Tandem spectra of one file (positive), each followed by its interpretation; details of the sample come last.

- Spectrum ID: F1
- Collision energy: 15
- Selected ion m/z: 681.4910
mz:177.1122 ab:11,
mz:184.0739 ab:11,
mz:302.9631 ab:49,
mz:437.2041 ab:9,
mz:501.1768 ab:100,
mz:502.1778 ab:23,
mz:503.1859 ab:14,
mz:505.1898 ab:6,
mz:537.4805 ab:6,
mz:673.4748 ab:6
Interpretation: Likely siloxane background ion. A better scan would help confirm this. The spectrum may be mixed. RT = 15.4 min

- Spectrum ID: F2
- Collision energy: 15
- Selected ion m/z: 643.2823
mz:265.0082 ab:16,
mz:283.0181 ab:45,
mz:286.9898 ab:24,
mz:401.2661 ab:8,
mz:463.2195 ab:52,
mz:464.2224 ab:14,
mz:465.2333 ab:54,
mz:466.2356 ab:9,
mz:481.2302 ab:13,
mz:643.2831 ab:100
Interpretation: Ion formula C29H49NaO12P+; adduct and structure open. RT = 15.4 min

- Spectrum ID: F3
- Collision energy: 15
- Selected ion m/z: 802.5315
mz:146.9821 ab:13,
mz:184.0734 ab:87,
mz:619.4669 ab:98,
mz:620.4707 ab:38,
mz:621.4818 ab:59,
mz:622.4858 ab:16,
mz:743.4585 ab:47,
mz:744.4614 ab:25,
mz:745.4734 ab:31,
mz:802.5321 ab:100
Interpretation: Ion formula C44H78NNaO8P+; adduct and structure open. Class: Glycerophospholipids. RT = 15.5 min.
Peaks:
146.9821 C2H5NaO4P+
744.4614 C40H68NNaO8P+ loss of C4H10
802.5321 precursor

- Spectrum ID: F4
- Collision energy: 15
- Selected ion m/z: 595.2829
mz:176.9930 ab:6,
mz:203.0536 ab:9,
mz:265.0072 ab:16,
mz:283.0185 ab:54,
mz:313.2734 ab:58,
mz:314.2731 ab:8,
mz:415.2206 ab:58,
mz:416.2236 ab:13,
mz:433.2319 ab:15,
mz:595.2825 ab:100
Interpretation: Mass differences fit C6H10O5 to 433.2319, C6H12O6 to 415.2206. No confident formula. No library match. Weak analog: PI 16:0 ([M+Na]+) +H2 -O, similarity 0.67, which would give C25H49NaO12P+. RT = 15.6 min

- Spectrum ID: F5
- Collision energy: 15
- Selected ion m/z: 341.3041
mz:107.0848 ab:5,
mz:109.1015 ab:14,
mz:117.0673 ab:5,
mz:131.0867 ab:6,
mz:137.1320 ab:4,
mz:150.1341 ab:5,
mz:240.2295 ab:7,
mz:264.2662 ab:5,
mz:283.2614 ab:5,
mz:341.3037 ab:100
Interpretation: Ion formula probably C21H41O3+. RT = 15.6 min

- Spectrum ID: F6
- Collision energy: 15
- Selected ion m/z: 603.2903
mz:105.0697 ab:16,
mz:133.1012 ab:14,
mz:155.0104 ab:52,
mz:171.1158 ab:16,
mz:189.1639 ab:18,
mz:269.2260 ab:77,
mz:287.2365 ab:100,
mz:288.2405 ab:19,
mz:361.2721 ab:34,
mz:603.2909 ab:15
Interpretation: Ion formula probably C29H48O11P+. RT = 15.6 min.
Peaks:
105.0697 C8H9+
133.1012 C10H13+
155.0104 C3H8O5P+
189.1639 C14H21+
269.2260 C20H29+
287.2365 C20H31O+
603.2909 precursor

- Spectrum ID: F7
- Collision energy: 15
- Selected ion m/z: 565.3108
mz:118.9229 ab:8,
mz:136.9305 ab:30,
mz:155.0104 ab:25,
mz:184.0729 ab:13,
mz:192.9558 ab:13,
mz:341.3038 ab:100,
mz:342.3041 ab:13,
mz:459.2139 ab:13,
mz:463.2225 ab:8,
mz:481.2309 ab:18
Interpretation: Probably LPI 18:0, C27H53O12P, as [M+H-2H2O]+. RT = 15.7 min.
Peaks:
155.0104 C3H8O5P+
184.0729 C9H12O4+•
341.3038 C21H41O3+

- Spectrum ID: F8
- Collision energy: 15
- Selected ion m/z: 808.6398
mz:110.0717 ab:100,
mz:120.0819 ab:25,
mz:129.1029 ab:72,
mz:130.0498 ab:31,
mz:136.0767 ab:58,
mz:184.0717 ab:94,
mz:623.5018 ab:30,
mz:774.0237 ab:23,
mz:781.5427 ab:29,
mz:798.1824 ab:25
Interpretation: Fragments with one fitting formula: 136.0767 C8H10NO+, 130.0498 C5H8NO3+, 129.1029 C6H13N2O+. Possible markers: 136.0767 (tyrosine immonium). No confident formula. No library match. The spectrum may be mixed. RT = 15.9 min

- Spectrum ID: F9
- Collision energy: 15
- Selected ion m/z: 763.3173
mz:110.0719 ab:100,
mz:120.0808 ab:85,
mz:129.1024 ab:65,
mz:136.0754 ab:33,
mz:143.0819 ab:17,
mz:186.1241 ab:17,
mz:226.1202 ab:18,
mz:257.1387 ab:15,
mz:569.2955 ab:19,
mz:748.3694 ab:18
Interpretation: Fragments with one fitting formula: 143.0819 C6H11N2O2+, 129.1024 C6H13N2O+, 120.0808 C8H10N+. Possible markers: 120.0808 (phenylalanine immonium). No confident formula. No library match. The spectrum may be mixed. RT = 15.9 min

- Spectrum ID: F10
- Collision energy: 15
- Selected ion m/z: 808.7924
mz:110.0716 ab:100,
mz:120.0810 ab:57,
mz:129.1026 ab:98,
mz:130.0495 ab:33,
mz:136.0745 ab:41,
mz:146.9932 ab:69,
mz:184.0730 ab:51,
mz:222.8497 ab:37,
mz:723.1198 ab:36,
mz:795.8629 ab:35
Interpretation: Fragments with one fitting formula: 130.0495 C5H8NO3+, 129.1026 C6H13N2O+, 120.0810 C8H10N+. Possible markers: 120.0810 (phenylalanine immonium). No confident formula. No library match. The spectrum may be mixed. RT = 15.9 min

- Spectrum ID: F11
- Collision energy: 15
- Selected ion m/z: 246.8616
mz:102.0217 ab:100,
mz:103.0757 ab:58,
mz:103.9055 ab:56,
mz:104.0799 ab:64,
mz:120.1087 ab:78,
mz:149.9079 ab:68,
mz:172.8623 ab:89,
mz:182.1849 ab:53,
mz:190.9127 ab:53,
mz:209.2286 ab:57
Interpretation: Mass differences fit C2H2O3 to 172.8623. No confident formula. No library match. RT = 16.1 min

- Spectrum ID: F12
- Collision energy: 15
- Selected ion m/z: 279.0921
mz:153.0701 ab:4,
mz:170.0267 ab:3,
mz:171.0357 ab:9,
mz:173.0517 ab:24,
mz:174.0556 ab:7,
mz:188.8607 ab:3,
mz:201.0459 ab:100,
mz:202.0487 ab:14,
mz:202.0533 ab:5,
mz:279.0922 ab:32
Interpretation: Tentatively Triphenylphosphine oxide, O=P(c1ccccc1)(c1ccccc1)c1ccccc1 (C18H15OP, [M+H]+). Class: Benzene and substituted derivatives. A better scan would help confirm this. RT = 16.2 min.
Peaks:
201.0459 C12H10OP+ loss of C6H6
279.0922 precursor
Structure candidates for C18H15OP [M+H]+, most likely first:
0.70 Triphenylphosphine oxide, O=P(c1ccccc1)(c1ccccc1)c1ccccc1
0.30 none of these

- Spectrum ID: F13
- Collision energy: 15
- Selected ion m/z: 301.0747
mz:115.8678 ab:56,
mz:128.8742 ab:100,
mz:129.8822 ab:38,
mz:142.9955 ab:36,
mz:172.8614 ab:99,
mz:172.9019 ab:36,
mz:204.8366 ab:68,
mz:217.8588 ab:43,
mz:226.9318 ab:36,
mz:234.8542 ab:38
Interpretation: Ion formula C18H15NaOP+; adduct and structure open. This ion alone may not settle the call. Some main peaks are unassigned, so the spectrum may be mixed. RT = 16.5 min

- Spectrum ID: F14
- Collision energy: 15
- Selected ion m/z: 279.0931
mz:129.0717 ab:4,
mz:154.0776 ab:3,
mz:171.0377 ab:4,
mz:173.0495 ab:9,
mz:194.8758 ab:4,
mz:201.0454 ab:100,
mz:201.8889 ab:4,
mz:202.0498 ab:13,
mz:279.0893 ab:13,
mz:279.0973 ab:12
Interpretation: Ion formula C18H16OP+; adduct and structure open. A better scan would help confirm this. RT = 17.0 min

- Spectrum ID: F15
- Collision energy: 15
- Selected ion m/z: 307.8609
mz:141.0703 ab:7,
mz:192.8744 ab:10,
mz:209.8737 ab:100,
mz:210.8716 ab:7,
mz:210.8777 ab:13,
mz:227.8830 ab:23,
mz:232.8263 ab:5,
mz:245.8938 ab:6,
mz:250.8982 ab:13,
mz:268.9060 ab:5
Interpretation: Likely inorganic or metal-containing ion. RT = 17.0 min

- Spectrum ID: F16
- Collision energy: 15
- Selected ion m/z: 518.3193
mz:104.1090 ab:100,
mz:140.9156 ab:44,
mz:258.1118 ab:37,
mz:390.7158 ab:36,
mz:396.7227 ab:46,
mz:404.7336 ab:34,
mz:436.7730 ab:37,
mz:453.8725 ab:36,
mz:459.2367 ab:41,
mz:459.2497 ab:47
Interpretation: Ion formula probably C24H50NNaO7P+. Some main peaks are unassigned, so the spectrum may be mixed. The spectrum may be mixed. RT = 17.1 min

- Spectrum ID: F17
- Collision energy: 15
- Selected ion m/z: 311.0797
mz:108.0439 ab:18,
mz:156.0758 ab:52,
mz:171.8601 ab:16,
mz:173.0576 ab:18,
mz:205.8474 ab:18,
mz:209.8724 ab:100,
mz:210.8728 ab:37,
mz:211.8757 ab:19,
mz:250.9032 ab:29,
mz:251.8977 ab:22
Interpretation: Ion formula probably C12H15N4O4S+. Some main peaks are unassigned, so the spectrum may be mixed. RT = 17.3 min

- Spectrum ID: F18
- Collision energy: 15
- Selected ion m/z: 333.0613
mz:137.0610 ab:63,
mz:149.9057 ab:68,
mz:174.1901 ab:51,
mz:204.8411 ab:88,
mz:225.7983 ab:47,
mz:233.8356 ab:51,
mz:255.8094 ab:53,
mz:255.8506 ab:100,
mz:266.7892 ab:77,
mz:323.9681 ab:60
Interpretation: Ion formula probably C12H14N4NaO4S+. This ion alone may not settle the call. Some main peaks are unassigned, so the spectrum may be mixed. RT = 17.3 min

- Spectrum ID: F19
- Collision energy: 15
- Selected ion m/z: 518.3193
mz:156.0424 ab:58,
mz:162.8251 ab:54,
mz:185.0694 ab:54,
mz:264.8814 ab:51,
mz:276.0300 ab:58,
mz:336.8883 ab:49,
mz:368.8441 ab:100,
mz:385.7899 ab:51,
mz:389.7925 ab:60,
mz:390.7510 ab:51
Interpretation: Ion formula probably C24H50NNaO7P+. Some main peaks are unassigned, so the spectrum may be mixed. The spectrum may be mixed. RT = 17.6 min

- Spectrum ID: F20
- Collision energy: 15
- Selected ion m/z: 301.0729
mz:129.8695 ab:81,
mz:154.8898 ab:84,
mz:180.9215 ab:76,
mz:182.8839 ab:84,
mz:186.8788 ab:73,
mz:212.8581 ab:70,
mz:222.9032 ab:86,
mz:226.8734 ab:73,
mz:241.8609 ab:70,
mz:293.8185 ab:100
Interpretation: Ion formula probably C18H15NaOP+. This ion alone may not settle the call. Some main peaks are unassigned, so the spectrum may be mixed. The spectrum may be mixed. RT = 17.8 min

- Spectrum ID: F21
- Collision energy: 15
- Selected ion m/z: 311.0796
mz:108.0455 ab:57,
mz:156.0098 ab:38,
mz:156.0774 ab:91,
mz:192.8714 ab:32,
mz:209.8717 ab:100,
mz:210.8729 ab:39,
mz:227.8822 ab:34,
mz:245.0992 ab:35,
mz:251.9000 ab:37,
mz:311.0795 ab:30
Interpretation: Ion formula probably C12H15N4O4S+. Some main peaks are unassigned, so the spectrum may be mixed. RT = 18.4 min

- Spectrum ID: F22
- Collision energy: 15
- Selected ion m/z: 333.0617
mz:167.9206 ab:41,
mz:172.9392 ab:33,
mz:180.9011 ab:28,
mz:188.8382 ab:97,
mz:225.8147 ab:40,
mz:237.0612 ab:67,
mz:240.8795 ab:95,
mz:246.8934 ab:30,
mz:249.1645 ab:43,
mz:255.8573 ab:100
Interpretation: Ion formula probably C12H14N4NaO4S+. This ion alone may not settle the call. Some main peaks are unassigned, so the spectrum may be mixed. RT = 18.4 min

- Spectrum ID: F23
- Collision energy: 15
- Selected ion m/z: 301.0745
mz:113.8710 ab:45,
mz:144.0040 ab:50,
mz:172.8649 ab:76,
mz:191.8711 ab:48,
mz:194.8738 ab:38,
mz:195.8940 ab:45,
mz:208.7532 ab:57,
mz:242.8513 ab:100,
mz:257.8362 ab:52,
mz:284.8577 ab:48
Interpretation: Ion formula C18H15NaOP+; adduct and structure open. This ion alone may not settle the call. Some main peaks are unassigned, so the spectrum may be mixed. RT = 18.4 min

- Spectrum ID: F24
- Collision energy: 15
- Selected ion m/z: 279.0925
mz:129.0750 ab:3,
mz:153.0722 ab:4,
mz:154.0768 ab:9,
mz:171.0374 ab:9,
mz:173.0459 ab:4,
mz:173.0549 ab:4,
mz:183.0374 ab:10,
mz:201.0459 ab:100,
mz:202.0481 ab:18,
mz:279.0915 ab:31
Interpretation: Tentatively Triphenylphosphine oxide, O=P(c1ccccc1)(c1ccccc1)c1ccccc1 (C18H15OP, [M+H]+). Class: Benzene and substituted derivatives. A better scan would help confirm this. RT = 18.6 min.
Peaks:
201.0459 C12H10OP+ loss of C6H6
279.0915 precursor
Structure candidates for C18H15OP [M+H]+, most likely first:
0.54 Triphenylphosphine oxide, O=P(c1ccccc1)(c1ccccc1)c1ccccc1
0.46 none of these

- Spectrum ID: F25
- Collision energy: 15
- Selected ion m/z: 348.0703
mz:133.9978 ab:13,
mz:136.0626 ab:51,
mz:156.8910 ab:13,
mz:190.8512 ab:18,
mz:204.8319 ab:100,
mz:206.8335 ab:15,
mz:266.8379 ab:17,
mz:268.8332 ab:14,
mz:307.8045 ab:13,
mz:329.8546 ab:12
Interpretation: Ion formula probably C10H15N5O7P+. A better scan would help confirm this. Some main peaks are unassigned, so the spectrum may be mixed. The spectrum may be mixed. RT = 18.7 min

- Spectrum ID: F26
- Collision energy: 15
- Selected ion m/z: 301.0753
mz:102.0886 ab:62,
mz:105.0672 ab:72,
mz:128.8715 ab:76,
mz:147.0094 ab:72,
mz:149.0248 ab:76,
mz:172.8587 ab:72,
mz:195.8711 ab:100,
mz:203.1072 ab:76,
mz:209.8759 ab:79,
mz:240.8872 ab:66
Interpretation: Ion formula probably C18H15NaOP+. This ion alone may not settle the call. Some main peaks are unassigned, so the spectrum may be mixed. RT = 19.0 min

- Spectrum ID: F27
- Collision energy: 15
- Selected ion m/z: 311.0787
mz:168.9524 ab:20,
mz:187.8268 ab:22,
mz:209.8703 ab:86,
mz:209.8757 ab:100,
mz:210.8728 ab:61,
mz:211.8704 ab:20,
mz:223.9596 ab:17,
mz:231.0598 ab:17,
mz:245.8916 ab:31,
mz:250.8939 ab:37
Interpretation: Ion formula C12H15N4O4S+; adduct and structure open. A better scan would help confirm this. Some main peaks are unassigned, so the spectrum may be mixed. RT = 19.3 min

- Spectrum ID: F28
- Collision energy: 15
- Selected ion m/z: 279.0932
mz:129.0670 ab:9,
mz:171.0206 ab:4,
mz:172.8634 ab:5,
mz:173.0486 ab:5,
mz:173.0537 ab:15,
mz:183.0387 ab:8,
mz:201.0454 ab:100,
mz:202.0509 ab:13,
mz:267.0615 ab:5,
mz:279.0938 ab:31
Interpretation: Ion formula C18H16OP+; adduct and structure open. A better scan would help confirm this. RT = 19.8 min

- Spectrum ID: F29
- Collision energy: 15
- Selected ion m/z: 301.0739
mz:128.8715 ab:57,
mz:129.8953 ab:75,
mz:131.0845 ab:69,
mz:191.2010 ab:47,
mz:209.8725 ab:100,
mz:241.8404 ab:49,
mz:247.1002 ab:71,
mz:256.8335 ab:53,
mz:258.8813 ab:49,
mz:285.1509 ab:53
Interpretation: Ion formula C18H15NaOP+; adduct and structure open. This ion alone may not settle the call. Some main peaks are unassigned, so the spectrum may be mixed. RT = 19.8 min

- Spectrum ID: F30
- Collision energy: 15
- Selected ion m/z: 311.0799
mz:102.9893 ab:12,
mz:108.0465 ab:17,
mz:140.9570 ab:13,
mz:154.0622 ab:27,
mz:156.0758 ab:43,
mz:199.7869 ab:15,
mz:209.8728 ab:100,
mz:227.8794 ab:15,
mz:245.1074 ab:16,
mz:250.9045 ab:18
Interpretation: Ion formula probably C12H15N4O4S+. Some main peaks are unassigned, so the spectrum may be mixed. RT = 19.9 min

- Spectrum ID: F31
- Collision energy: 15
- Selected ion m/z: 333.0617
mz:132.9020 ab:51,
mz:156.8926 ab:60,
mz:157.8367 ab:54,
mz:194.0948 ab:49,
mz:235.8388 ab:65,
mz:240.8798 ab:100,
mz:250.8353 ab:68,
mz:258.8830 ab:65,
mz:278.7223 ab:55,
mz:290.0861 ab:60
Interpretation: Ion formula probably C12H14N4NaO4S+. This ion alone may not settle the call. Some main peaks are unassigned, so the spectrum may be mixed. RT = 19.9 min

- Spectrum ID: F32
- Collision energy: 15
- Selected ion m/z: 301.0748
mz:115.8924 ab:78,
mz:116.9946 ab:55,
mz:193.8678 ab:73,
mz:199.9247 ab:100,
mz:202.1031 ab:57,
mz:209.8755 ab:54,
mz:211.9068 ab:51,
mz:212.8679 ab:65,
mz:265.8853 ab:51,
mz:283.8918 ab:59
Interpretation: Ion formula probably C18H15NaOP+. This ion alone may not settle the call. Some main peaks are unassigned, so the spectrum may be mixed. RT = 20.5 min

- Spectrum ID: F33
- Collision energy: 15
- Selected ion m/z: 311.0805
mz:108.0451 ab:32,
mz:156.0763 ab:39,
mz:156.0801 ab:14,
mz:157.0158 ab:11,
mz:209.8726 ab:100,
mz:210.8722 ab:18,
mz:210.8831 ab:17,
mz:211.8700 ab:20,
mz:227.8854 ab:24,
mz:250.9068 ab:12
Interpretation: Ion formula probably C12H15N4O4S+. A better scan would help confirm this. Some main peaks are unassigned, so the spectrum may be mixed. RT = 20.6 min

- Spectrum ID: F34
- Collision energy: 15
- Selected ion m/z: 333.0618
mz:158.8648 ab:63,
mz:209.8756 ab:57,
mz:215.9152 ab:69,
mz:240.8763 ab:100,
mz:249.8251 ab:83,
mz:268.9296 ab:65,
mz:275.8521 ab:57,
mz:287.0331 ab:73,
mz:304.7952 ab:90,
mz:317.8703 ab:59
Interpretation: Ion formula probably C12H14N4NaO4S+. This ion alone may not settle the call. Some main peaks are unassigned, so the spectrum may be mixed. RT = 20.6 min

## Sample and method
Instrument: Waters SYNAPT G2-S
